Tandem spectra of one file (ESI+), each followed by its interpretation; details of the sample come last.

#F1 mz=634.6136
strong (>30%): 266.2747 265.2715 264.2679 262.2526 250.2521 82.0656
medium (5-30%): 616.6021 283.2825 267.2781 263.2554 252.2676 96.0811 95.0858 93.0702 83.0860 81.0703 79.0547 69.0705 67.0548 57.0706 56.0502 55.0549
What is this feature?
Ion formula C41H80NO3+; adduct and structure open. Likely class: Sphingolipids. (p = 0.99). RT 5.1 min.
Peaks: m/z 55.0549 C4H7+; m/z 56.0502 C3H6N+; m/z 57.0706 C4H9+; m/z 67.0548 C5H7+; m/z 69.0705 C5H9+; m/z 79.0547 C6H7+; m/z 81.0703 C6H9+; m/z 82.0656 C5H8N+; m/z 83.0860 C6H11+; m/z 93.0702 C7H9+; m/z 95.0858 C7H11+; m/z 96.0811 C6H10N+; m/z 262.2526 C18H32N+; m/z 616.6021 C41H78NO2+

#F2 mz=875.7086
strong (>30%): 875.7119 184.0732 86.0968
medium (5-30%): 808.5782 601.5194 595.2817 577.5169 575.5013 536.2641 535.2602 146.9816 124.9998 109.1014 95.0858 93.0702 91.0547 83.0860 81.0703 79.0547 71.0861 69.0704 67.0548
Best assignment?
Fragments with one fitting formula: 109.1014 C8H13+, 95.0858 C7H11+, 93.0702 C7H9+, 91.0547 C7H7+, 86.0968 C5H12N+, 83.0860 C6H11+, 81.0703 C6H9+, 79.0547 C6H7+, 71.0861 C5H11+, 69.0704 C5H9+, 67.0548 C5H7+. RT 4.9 min.

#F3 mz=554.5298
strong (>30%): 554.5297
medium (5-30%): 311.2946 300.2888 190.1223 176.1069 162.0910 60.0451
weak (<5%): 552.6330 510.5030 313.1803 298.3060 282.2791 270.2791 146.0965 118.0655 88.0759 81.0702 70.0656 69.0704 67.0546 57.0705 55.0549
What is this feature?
Tentative formulas, best first: C38H68NO+ (score 0.66, explains 75%). If right, neutral C38H67NO, [M+H]+. If C38H68NO+: peaks explained: 510.5030 C36H64N+, 282.2791 C18H36NO+, 270.2791 C17H36NO+, 190.1223 C12H16NO+, 176.1069 C11H14NO+, 162.0910 C10H12NO+, 146.0965 C10H12N+, 118.0655 C8H8N+, 88.0759 C4H10NO+, 81.0702 C6H9+, 70.0656 C4H8N+, 69.0704 C5H9+, 67.0546 C5H7+, 60.0451 C2H6NO+, 57.0705 C4H9+, 55.0549 C4H7+. RT 5.5 min.

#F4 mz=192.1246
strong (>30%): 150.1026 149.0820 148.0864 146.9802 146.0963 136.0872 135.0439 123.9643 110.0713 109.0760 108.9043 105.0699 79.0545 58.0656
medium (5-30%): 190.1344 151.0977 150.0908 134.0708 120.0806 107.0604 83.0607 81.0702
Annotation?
Tentative composition C9H14N5+. A better scan would help confirm this. (p = 0.76). RT 5.5 min.
Peaks: m/z 58.0656 C3H8N+; m/z 79.0545 C6H7+; m/z 81.0702 C6H9+; m/z 83.0607 C4H7N2+; m/z 107.0604 C6H7N2+; m/z 109.0760 C6H9N2+; m/z 110.0713 C5H8N3+; m/z 134.0708 C7H8N3+; m/z 136.0872 C7H10N3+; m/z 148.0864 C8H10N3+; m/z 149.0820 C7H9N4+; m/z 150.0908 C7H10N4+•; m/z 150.1026 C8H12N3+; m/z 151.0977 C7H11N4+

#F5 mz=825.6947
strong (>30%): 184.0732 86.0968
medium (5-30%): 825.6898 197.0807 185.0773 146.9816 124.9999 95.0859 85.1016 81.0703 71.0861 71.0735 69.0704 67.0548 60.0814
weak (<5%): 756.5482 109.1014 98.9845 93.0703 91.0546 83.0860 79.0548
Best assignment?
Fragments with one fitting formula: 95.0859 C7H11+, 86.0968 C5H12N+, 85.1016 C6H13+, 81.0703 C6H9+, 71.0861 C5H11+, 69.0704 C5H9+, 67.0548 C5H7+, 60.0814 C3H10N+. RT 5.4 min.

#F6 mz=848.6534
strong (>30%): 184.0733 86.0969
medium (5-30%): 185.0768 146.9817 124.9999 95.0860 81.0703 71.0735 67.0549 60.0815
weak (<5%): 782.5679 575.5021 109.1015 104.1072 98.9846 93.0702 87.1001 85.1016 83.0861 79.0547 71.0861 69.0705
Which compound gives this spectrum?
Ion C50H91NO7P+, likely [M+H]+ of C50H90NO7P; structure open. (p = 0.85). RT 5.2 min.
Peaks: m/z 60.0815 C3H10N+; m/z 67.0549 C5H7+; m/z 69.0705 C5H9+; m/z 81.0703 C6H9+; m/z 86.0969 C5H12N+; m/z 95.0860 C7H11+; m/z 124.9999 C2H6O4P+; m/z 184.0733 C5H15NO4P+

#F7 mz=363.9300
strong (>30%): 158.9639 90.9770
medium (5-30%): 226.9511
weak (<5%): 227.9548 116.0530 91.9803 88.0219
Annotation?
Likely inorganic or metal-containing ion. (p = 0.80). RT 5.7 min.

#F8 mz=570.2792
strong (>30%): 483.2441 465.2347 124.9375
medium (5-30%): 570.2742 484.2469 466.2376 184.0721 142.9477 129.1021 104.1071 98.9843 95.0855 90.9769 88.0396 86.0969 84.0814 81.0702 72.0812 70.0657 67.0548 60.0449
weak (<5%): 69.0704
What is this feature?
Fragments with one fitting formula: 104.1071 C5H14NO+, 95.0855 C7H11+, 88.0396 C3H6NO2+, 86.0969 C5H12N+, 84.0814 C5H10N+, 81.0702 C6H9+, 72.0812 C4H10N+, 70.0657 C4H8N+, 67.0548 C5H7+, 60.0449 C2H6NO+. Often a marker: 84.0814 (lysine or pipecolate immonium), 70.0657 (proline immonium); isomers are possible. RT 5.7 min.

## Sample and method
Species: Mus musculus
Instrument: Q Exactive Plus
Time: 10 days of treatment
Intestine segment position: B
Material: large intestine tissue
Health: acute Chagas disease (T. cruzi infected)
Treatment: vehicle
Project: acute stage Chagas disease carnitine treatment, large intestine (positive mode)
